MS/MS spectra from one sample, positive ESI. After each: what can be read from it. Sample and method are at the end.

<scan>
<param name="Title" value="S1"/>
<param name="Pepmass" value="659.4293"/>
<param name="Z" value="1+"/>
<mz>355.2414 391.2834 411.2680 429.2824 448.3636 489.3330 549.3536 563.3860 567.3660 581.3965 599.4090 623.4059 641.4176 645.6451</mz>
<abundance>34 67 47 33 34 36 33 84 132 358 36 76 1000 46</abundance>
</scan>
Ion formula probably C42H59O6+. RT = 1763 s

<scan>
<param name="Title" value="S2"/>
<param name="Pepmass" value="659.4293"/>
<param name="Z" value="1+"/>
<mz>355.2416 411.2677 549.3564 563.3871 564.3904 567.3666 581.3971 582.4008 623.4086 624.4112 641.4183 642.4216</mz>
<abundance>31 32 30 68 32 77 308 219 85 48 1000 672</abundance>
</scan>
Tentatively Fucoxanthin, CC(=O)OC1CC(C)(C)C(=C=CC(C)=CC=CC(C)=CC=CC=C(C)C=CC=C(C)C(=O)CC23OC2(C)CC(O)CC3(C)C)C(C)(O)C1 (C42H58O6, [M+H]+). RT = 1764 s

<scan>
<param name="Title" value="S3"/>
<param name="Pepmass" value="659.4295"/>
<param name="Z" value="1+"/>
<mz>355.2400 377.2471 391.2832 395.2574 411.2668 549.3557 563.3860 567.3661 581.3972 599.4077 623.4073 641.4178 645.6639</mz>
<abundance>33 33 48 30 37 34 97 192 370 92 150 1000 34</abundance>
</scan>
Ion formula probably C42H59O6+. RT = 1767 s

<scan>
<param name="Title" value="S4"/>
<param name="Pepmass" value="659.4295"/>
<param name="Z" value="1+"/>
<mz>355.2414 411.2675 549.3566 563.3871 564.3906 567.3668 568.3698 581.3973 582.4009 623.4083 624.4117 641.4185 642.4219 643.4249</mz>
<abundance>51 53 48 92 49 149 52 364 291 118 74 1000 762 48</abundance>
<ann>"C27H31+" "C30H35O+" "C35H49O5+" "C40H51O2+" "" "C35H51O6+" "" "C40H53O3+" "" "C42H55O4+" "" "C42H57O5+" "" ""</ann>
</scan>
Tentatively Fucoxanthin, CC(=O)OC1CC(C)(C)C(=C=CC(C)=CC=CC(C)=CC=CC=C(C)C=CC=C(C)C(=O)CC23OC2(C)CC(O)CC3(C)C)C(C)(O)C1 (C42H58O6, [M+H]+). Class: Prenol lipids. Confidence 0.68. RT = 1769 s.
Structure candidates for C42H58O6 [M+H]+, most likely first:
- Fucoxanthin, CC(=O)OC1CC(C)(C)C(=C=CC(C)=CC=CC(C)=CC=CC=C(C)C=CC=C(C)C(=O)CC23OC2(C)CC(O)CC3(C)C)C(C)(O)C1, p=0.68
- CC(=O)OC1CC(O)C(=C=C(C)C(C)=CC=CC(C)=CC=CC=C(C)C=CC=C(C)C(=O)CC23OC2(C)CC(O)CC3(C)C)C(C)(C)C1, p=0.04
- CC(=O)OC1CC(C)(C)C(=CCC(C)=CC=CC(C)=CC=CC=C(C)C=CC=C(C)C(=O)CC23OC2(C)CC(O)CC32CC2)C(C)(O)C1, p=0.03
- not listed, p=0.25

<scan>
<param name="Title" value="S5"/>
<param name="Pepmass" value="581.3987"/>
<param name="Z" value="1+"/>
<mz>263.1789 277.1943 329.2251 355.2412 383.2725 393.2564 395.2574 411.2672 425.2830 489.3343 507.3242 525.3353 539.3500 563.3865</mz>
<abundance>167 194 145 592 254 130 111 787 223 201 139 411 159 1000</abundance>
<ann>"C20H23+" "C21H25+" "" "C27H31+" "C29H35+" "" "C26H35O3+" "C30H35O+" "C31H37O+" "" "C36H43O2+" "C36H45O3+" "" ""</ann>
</scan>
C40H53O3+; most likely C40H52O3 as [M+H]+. No structure assigned. Class: Prenol lipids. Confidence 0.77. RT = 1782 s

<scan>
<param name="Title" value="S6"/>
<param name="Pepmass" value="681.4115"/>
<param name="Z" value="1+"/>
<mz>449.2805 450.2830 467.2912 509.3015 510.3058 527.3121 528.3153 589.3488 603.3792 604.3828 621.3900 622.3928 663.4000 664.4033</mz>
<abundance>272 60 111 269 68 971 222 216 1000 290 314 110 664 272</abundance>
<ann>"C31H38NaO+" "" "C31H40NaO2+" "C33H42NaO3+" "" "C33H44NaO4+" "" "C35H50NaO6+" "C40H52NaO3+" "" "C40H54NaO4+" "" "C42H56NaO5+" ""</ann>
</scan>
Tentatively Fucoxanthin, CC(=O)OC1CC(C)(C)C(=C=CC(C)=CC=CC(C)=CC=CC=C(C)C=CC=C(C)C(=O)CC23OC2(C)CC(O)CC3(C)C)C(C)(O)C1 (C42H58O6, [M+Na]+). Class: Prenol lipids. Confidence 0.65. RT = 1789 s.
Structure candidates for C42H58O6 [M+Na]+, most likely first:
- Fucoxanthin, CC(=O)OC1CC(C)(C)C(=C=CC(C)=CC=CC(C)=CC=CC=C(C)C=CC=C(C)C(=O)CC23OC2(C)CC(O)CC3(C)C)C(C)(O)C1, p=0.65
- CC(=O)OC1CC(C)(C)C2(C=CC(C)=CC=CC(C)=CC=CC=C(C)C=CC=C(C)C(=O)CC34OC3(C)CC(O)CC4(C)C)OC2(C)C1, p=0.03
- not listed, p=0.32

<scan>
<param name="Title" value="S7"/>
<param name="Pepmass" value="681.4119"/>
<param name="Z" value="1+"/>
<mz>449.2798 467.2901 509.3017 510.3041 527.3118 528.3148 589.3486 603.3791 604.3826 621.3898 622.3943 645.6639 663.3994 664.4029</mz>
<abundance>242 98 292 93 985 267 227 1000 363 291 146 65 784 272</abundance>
<ann>"" "" "C33H42NaO3+" "" "C33H44NaO4+" "" "C35H50NaO6+" "C40H52NaO3+" "" "C40H54NaO4+" "" "" "" ""</ann>
</scan>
Tentatively Fucoxanthin, CC(=O)OC1CC(C)(C)C(=C=CC(C)=CC=CC(C)=CC=CC=C(C)C=CC=C(C)C(=O)CC23OC2(C)CC(O)CC3(C)C)C(C)(O)C1 (C42H58O6, [M+Na]+). Class: Prenol lipids. Confidence 0.65. RT = 1806 s.
Structure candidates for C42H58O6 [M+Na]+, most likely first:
- Fucoxanthin, CC(=O)OC1CC(C)(C)C(=C=CC(C)=CC=CC(C)=CC=CC=C(C)C=CC=C(C)C(=O)CC23OC2(C)CC(O)CC3(C)C)C(C)(O)C1, p=0.65
- CC(=O)OC1CC(C)(C)C2(C=CC(C)=CC=CC(C)=CC=CC=C(C)C=CC=C(C)C(=O)CC34OC3(C)CC(O)CC4(C)C)OC2(C)C1, p=0.03
- not listed, p=0.32

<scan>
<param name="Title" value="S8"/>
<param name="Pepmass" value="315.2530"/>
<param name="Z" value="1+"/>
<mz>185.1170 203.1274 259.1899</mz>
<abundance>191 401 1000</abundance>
<ann>"C10H17O3+" "C10H19O4+" "C14H27O4+ from *OC(=O)CCCCCCCCC(=O)OCCCC"</ann>
</scan>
[M+H]+ of C18H34O4, probably Dibutyl sebacate, CCCCOC(=O)CCCCCCCCC(=O)OCCCC. Class: Fatty Acyls. Confidence 0.87. RT = 1813 s.
Structure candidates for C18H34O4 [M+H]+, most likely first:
- Dibutyl sebacate, CCCCOC(=O)CCCCCCCCC(=O)OCCCC, p=0.87
- not listed, p=0.13

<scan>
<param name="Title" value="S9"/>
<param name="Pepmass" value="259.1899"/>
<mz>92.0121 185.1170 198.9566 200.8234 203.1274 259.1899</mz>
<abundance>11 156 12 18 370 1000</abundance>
<ann>"" "C10H17O3+" "" "" "C10H19O4+" "precursor"</ann>
</scan>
C14H27O4+; most likely C14H26O4 as [M+H]+. No structure assigned. A better scan would help confirm this. Confidence 0.77. RT = 1814 s.
Structure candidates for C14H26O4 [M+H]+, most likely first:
- dibutyladipate, CCCCOC(=O)CCCCC(=O)OCCCC, p=0.07
- Diisobutyl adipate, CC(C)COC(=O)CCCCC(=O)OCC(C)C, p=0.03
- 10-butoxy-10-oxodecanoic acid, CCCCOC(=O)CCCCCCCCC(=O)O (in silico), p=0.03
- not listed, p=0.87

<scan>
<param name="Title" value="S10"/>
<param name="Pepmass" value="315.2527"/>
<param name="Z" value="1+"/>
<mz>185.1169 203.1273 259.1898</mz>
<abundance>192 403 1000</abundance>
<ann>"C10H17O3+" "C10H19O4+" "C14H27O4+ from *OC(=O)CCCCCCCCC(=O)OCCCC"</ann>
</scan>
[M+H]+ of C18H34O4, probably Dibutyl sebacate, CCCCOC(=O)CCCCCCCCC(=O)OCCCC. Class: Fatty Acyls. Confidence 0.87. RT = 1821 s.
Structure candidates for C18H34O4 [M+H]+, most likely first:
- Dibutyl sebacate, CCCCOC(=O)CCCCCCCCC(=O)OCCCC, p=0.87
- not listed, p=0.13

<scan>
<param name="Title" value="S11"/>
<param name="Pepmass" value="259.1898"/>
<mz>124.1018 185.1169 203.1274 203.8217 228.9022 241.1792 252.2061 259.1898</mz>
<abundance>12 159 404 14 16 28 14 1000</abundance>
<ann>"" "C10H17O3+" "C10H19O4+" "" "" "C14H25O3+" "" "precursor"</ann>
</scan>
C14H27O4+; most likely C14H26O4 as [M+H]+. No structure assigned. A better scan would help confirm this. Confidence 0.79. RT = 1822 s.
Structure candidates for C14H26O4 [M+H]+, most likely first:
- dibutyladipate, CCCCOC(=O)CCCCC(=O)OCCCC, p=0.08
- Diisobutyl adipate, CC(C)COC(=O)CCCCC(=O)OCC(C)C, p=0.04
- 10-butoxy-10-oxodecanoic acid, CCCCOC(=O)CCCCCCCCC(=O)O (in silico), p=0.03
- not listed, p=0.85

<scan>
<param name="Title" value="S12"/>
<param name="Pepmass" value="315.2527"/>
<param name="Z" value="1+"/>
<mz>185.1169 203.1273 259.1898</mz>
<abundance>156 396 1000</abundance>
<ann>"C10H17O3+" "C10H19O4+" "C14H27O4+ from *OC(=O)CCCCCCCCC(=O)OCCCC"</ann>
</scan>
[M+H]+ of C18H34O4, probably Dibutyl sebacate, CCCCOC(=O)CCCCCCCCC(=O)OCCCC. Class: Fatty Acyls. Confidence 0.87. RT = 1829 s.
Structure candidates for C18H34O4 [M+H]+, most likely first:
- Dibutyl sebacate, CCCCOC(=O)CCCCCCCCC(=O)OCCCC, p=0.87
- not listed, p=0.13

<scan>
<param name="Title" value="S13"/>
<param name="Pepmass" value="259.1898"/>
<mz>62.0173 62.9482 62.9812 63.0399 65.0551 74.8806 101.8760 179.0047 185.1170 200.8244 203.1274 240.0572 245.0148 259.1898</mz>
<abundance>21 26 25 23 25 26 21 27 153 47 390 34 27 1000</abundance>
<ann>"" "" "" "" "" "" "" "" "C10H17O3+" "" "C10H19O4+" "" "" "precursor"</ann>
</scan>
C14H27O4+; most likely C14H26O4 as [M+H]+. No structure assigned. A better scan would help confirm this. Confidence 0.76. RT = 1830 s.
Structure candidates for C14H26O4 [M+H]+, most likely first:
- dibutyladipate, CCCCOC(=O)CCCCC(=O)OCCCC, p=0.07
- Diisobutyl adipate, CC(C)COC(=O)CCCCC(=O)OCC(C)C, p=0.03
- 10-butoxy-10-oxodecanoic acid, CCCCOC(=O)CCCCCCCCC(=O)O (in silico), p=0.03
- not listed, p=0.87

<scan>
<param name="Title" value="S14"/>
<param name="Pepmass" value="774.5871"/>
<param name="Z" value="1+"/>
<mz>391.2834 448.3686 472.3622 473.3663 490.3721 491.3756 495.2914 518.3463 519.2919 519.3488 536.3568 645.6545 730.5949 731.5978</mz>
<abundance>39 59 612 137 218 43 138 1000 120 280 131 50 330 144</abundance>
<ann>"" "" "C26H50NO6+" "" "" "" "" "C30H48NO6+" "" "" "C30H50NO7+" "" "" ""</ann>
</scan>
Ion formula probably C46H80NO8+. RT = 1836 s

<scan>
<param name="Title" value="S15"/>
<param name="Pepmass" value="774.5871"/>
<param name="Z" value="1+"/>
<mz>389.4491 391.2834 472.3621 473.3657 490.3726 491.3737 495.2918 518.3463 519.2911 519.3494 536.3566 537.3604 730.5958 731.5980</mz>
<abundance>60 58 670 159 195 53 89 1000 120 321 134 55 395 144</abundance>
<ann>"" "C24H39O4+" "C26H50NO6+" "" "C26H52NO7+" "" "" "C30H48NO6+" "" "" "C30H50NO7+" "" "C45H80NO6+" ""</ann>
</scan>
Ion formula probably C46H80NO8+. RT = 1838 s

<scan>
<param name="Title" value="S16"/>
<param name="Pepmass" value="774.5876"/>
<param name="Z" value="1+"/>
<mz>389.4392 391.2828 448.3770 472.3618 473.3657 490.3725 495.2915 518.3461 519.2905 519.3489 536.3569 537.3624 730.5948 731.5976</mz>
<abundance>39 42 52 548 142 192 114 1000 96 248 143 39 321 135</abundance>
<ann>"" "" "" "C26H50NO6+" "" "C26H52NO7+" "" "C30H48NO6+" "" "" "C30H50NO7+" "" "" ""</ann>
</scan>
Ion formula probably C46H80NO8+. RT = 1841 s

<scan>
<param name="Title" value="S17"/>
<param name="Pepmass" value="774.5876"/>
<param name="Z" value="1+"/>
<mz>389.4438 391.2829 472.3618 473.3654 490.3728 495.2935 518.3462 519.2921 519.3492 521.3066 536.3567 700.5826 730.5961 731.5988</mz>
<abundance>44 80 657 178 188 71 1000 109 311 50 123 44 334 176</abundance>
<ann>"" "" "C26H50NO6+" "" "C26H52NO7+" "" "C30H48NO6+" "" "" "" "C30H50NO7+" "" "C45H80NO6+" ""</ann>
</scan>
Ion formula probably C46H80NO8+. RT = 1843 s

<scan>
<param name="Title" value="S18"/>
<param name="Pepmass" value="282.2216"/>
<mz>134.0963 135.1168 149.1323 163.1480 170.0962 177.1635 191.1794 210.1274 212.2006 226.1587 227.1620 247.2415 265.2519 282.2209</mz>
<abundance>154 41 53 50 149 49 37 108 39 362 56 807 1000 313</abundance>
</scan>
C20H28N+; most likely C20H27N as [M+H]+. No structure assigned. Some main peaks are unassigned, so the spectrum may be mixed. RT = 1848 s

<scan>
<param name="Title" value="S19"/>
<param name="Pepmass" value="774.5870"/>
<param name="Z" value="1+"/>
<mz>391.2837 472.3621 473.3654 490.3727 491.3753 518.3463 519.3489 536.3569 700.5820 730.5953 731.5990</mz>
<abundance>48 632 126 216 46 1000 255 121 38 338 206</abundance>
<ann>"C24H39O4+" "C26H50NO6+" "" "C26H52NO7+" "" "C30H48NO6+" "" "C30H50NO7+" "" "" ""</ann>
</scan>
Ion formula probably C46H80NO8+. RT = 1856 s

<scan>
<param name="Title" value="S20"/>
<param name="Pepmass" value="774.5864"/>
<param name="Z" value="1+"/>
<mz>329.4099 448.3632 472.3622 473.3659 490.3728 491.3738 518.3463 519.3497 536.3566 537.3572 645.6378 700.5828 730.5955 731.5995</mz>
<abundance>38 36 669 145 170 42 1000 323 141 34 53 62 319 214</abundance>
<ann>"" "" "C26H50NO6+" "" "C26H52NO7+" "" "C30H48NO6+" "" "C30H50NO7+" "" "" "" "" ""</ann>
</scan>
Ion formula probably C46H80NO8+. RT = 1861 s

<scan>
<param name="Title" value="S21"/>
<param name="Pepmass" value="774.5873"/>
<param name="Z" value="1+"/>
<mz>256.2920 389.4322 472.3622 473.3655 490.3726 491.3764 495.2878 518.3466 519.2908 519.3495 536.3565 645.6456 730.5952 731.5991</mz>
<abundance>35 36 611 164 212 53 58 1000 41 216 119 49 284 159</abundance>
<ann>"" "" "C26H50NO6+" "" "C26H52NO7+" "" "" "C30H48NO6+" "" "" "" "" "" ""</ann>
</scan>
Ion formula probably C46H80NO8+. RT = 1876 s

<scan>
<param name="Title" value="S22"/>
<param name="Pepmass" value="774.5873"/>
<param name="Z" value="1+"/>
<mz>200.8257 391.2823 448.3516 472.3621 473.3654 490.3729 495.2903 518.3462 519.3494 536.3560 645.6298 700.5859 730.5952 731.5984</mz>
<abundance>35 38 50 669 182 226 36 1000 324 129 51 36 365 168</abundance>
<ann>"" "" "" "C26H50NO6+" "" "C26H52NO7+" "" "C30H48NO6+" "" "" "" "" "" ""</ann>
</scan>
Ion formula probably C46H80NO8+. RT = 1878 s

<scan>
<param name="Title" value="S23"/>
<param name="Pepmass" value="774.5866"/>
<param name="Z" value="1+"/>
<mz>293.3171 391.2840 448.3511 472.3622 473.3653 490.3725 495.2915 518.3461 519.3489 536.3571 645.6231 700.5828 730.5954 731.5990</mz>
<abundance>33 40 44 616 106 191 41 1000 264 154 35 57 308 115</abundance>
<ann>"" "" "" "C26H50NO6+" "" "C26H52NO7+" "" "C30H48NO6+" "" "C30H50NO7+" "" "" "" ""</ann>
</scan>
Ion formula probably C46H80NO8+. RT = 1881 s

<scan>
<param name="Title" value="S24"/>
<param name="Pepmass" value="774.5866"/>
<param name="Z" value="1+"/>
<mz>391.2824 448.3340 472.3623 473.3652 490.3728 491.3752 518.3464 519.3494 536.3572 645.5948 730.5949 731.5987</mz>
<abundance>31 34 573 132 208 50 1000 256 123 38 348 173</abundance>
<ann>"" "" "C26H50NO6+" "" "C26H52NO7+" "" "C30H48NO6+" "" "C30H50NO7+" "" "" ""</ann>
</scan>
Ion formula probably C46H80NO8+. RT = 1882 s

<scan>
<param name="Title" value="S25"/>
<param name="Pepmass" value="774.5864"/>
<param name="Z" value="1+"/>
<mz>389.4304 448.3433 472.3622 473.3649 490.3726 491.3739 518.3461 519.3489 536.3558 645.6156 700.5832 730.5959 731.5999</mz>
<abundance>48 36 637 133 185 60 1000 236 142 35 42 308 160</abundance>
<ann>"" "" "C26H50NO6+" "" "C26H52NO7+" "" "C30H48NO6+" "" "" "" "" "C45H80NO6+" ""</ann>
</scan>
Ion formula probably C46H80NO8+. RT = 1885 s

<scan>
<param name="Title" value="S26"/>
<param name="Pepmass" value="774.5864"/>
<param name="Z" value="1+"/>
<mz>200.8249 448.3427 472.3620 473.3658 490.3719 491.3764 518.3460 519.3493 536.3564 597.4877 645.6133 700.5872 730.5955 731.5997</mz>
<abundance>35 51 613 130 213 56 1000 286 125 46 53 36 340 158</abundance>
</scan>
Ion formula probably C46H80NO8+. RT = 1887 s

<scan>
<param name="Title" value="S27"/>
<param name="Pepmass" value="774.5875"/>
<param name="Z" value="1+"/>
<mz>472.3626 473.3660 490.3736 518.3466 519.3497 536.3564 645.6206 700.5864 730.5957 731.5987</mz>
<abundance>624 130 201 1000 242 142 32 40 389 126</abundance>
<ann>"C26H50NO6+" "" "C26H52NO7+" "C30H48NO6+" "" "" "" "" "" ""</ann>
</scan>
Ion formula probably C46H80NO8+. RT = 1895 s

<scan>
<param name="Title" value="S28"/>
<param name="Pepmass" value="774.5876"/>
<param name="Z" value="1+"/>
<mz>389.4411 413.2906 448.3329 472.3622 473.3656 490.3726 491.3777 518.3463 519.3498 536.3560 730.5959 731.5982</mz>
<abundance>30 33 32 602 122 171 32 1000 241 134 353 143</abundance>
<ann>"" "" "" "C26H50NO6+" "" "C26H52NO7+" "" "C30H48NO6+" "" "" "C45H80NO6+" ""</ann>
</scan>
Ion formula probably C46H80NO8+. RT = 1905 s

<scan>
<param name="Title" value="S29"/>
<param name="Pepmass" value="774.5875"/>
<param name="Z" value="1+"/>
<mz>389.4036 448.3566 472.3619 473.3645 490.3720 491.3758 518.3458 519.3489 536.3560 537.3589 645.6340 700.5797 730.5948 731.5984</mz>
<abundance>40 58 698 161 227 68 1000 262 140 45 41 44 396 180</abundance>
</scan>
Ion formula probably C46H80NO8+. RT = 1920 s

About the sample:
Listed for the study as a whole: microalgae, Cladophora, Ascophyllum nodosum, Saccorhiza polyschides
Instrument: LTQ Orbitrap
Strain: CCAP 927-19
Extract: ethyl acetate
Material: microalgal culture extract
Project: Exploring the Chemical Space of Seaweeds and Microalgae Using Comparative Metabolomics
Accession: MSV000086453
